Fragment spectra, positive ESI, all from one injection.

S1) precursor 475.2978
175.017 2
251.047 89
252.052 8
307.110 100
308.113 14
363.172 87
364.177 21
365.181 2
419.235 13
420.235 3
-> Ion C28H44O4P+, likely [M+H]+ of C28H43O4P; structure open. tR 606 s.

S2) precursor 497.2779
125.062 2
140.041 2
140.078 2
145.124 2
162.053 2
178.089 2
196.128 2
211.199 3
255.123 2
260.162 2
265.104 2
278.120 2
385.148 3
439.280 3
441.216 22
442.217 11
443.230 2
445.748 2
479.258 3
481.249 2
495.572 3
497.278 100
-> Best ion formula, uncertain: C24H41N4O5S+. This scan alone may not settle the call. tR 602 s.

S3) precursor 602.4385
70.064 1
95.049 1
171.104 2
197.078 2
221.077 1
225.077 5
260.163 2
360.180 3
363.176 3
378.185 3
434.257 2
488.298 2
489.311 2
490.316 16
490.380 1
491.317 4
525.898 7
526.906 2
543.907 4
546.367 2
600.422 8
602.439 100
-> Best ion formula, uncertain: C34H61NNaO6+. This scan alone may not settle the call. tR 621 s.

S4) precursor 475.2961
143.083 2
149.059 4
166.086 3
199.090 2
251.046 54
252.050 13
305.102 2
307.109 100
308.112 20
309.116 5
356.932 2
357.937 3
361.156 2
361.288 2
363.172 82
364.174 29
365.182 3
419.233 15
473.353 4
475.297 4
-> Ion C28H44O4P+, likely [M+H]+ of C28H43O4P; structure open. tR 624 s.
Possible structures for C28H43O4P [M+H]+ (probability): bis(2,4-ditert-butylphenyl) hydrogen phosphate, CC(C)(C)c1ccc(OP(=O)(O)Oc2ccc(C(C)(C)C)cc2C(C)(C)C)c(C(C)(C)C)c1 30%; bis(2,6-ditert-butylphenyl) hydrogen phosphate, CC(C)(C)c1cccc(C(C)(C)C)c1OP(=O)(O)Oc1c(C(C)(C)C)cccc1C(C)(C)C 7%; CC(C)(C)CC(C)(C)c1ccc(OP(=O)(O)Oc2ccc(C(C)(C)CC(C)(C)C)cc2)cc1 4%; bis(3,5-ditert-butylphenyl) hydrogen phosphate, CC(C)(C)c1cc(OP(=O)(O)Oc2cc(C(C)(C)C)cc(C(C)(C)C)c2)cc(C(C)(C)C)c1 3%; other 56%

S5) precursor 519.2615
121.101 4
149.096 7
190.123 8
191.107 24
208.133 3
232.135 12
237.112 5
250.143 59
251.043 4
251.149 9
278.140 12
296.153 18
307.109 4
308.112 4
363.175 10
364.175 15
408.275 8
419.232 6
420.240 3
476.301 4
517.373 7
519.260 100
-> Fragments with one fitting formula: 149.096 C10H13O+, 121.101 C9H13+. tR 615 s.

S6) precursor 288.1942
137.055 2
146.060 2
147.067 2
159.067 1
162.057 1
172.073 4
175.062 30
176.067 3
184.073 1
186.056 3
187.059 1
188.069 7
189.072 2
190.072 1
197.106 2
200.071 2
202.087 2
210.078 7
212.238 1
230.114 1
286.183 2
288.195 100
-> The ion is C18H26NO2+. This scan alone may not settle the call. tR 616 s.

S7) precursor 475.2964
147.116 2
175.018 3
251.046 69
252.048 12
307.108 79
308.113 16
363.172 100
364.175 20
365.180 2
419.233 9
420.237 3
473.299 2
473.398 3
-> Ion C28H44O4P+, likely [M+H]+ of C28H43O4P; structure open. Class: Organic phosphoric acids and derivatives. tR 603 s.
Possible structures for C28H43O4P [M+H]+ (probability): bis(2,4-ditert-butylphenyl) hydrogen phosphate, CC(C)(C)c1ccc(OP(=O)(O)Oc2ccc(C(C)(C)C)cc2C(C)(C)C)c(C(C)(C)C)c1 30%; bis(2,6-ditert-butylphenyl) hydrogen phosphate, CC(C)(C)c1cccc(C(C)(C)C)c1OP(=O)(O)Oc1c(C(C)(C)C)cccc1C(C)(C)C 7%; CC(C)(C)CC(C)(C)c1ccc(OP(=O)(O)Oc2ccc(C(C)(C)CC(C)(C)C)cc2)cc1 4%; bis(3,5-ditert-butylphenyl) hydrogen phosphate, CC(C)(C)c1cc(OP(=O)(O)Oc2cc(C(C)(C)C)cc(C(C)(C)C)c2)cc(C(C)(C)C)c1 3%; other 56%

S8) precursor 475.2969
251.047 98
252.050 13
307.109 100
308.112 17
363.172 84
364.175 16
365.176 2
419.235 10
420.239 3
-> Ion C28H44O4P+, likely [M+H]+ of C28H43O4P; structure open. tR 609 s.

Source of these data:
Organism: Pseudomonas aeruginosa
Mass spectrometer: impact
Strain: PAO1
Medium: SCFM1 artificial sputum medium
Time: 72 h
Porcine gastric mucin: none
Setting: static 24-well plate, 37 C
Study: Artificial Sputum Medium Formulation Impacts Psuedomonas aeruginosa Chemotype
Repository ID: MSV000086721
